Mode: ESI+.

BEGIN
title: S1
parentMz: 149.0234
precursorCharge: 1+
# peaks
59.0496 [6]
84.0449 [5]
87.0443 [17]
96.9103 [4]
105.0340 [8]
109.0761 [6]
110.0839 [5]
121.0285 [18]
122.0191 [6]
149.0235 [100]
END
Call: Tentative composition C8H5O3+. Elutes at 8.3 min.

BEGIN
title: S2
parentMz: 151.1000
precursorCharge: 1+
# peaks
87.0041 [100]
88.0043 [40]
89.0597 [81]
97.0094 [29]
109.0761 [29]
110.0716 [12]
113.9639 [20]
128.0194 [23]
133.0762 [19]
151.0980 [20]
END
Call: By mass alone: 110.0716 C5H8N3+. No confident formula. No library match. Elutes at 8.4 min.

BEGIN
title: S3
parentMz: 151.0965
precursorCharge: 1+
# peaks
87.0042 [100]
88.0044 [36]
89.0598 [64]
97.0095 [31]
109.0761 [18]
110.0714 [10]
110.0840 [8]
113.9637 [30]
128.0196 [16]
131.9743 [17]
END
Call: Tentative composition C6H15O4+. Much of the strong signal is not assigned to this ion. Elutes at 8.2 min.

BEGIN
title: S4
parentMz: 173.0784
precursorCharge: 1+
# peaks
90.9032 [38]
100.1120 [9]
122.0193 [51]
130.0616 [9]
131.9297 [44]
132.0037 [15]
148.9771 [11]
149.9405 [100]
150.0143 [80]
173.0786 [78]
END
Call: Tentative composition C6H14NaO4+. This scan alone may not settle the call. Much of the strong signal is not assigned to this ion. Elutes at 8.2 min.

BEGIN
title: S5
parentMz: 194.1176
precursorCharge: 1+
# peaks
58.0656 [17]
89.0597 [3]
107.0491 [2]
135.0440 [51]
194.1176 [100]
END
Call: [M]+ of C11H16NO2; best candidate, uncertain: (4-carboxyphenyl)methyl-trimethylazanium, C[N+](C)(C)Cc1ccc(C(=O)O)cc1. Elutes at 8.2 min.
Chance of each structure for C11H16NO2 [M]+: (4-carboxyphenyl)methyl-trimethylazanium, C[N+](C)(C)Cc1ccc(C(=O)O)cc1 (0.58); (3-carboxyphenyl)methyl-trimethylazanium, C[N+](C)(C)Cc1cccc(C(=O)O)c1 (0.06); other (0.36)
Peak assignments: 194.1176 precursor; 135.0440 C8H7O2+ (loss of C3H9N); 107.0491 C7H7O+ (loss of C4H9NO); 58.0656 C3H8N+ (loss of C8H8O2)

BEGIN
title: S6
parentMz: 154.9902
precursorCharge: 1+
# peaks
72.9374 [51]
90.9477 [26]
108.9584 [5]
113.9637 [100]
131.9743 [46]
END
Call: Reads as inorganic or metal-containing ion. Elutes at 8.2 min.

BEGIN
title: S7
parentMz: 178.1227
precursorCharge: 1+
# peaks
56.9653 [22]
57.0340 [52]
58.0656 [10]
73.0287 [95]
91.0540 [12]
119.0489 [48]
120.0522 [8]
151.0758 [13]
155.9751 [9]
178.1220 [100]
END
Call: Tentative composition C11H16NO+. Elutes at 8.3 min.

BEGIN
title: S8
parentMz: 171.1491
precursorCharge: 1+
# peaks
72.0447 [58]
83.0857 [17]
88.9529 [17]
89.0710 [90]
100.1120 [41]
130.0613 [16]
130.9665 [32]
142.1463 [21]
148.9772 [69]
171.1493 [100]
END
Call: Likely formula C9H18N2O ([M+H]+, ion C9H19N2O+). Elutes at 8.2 min.
Chance of each structure for C9H18N2O [M+H]+: 3-Cyclohexyl-1,1-dimethylurea, CN(C)C(=O)NC1CCCCC1 (0.16); 1-Cyclohexyl-3-ethylurea, CCNC(=O)NC1CCCCC1 (0.04); other (0.80)
Peak assignments: 171.1493 precursor; 100.1120 C6H14N+ (loss of C3H5NO); 89.0710 C3H9N2O+ (loss of C6H10); 83.0857 C6H11+ (loss of C3H8N2O); 72.0447 C3H6NO+ (loss of C6H13N)

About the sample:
Mass spectrometer: Q Exactive
This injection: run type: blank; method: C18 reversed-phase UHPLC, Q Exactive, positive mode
Project: EMP 500 Metabolomics
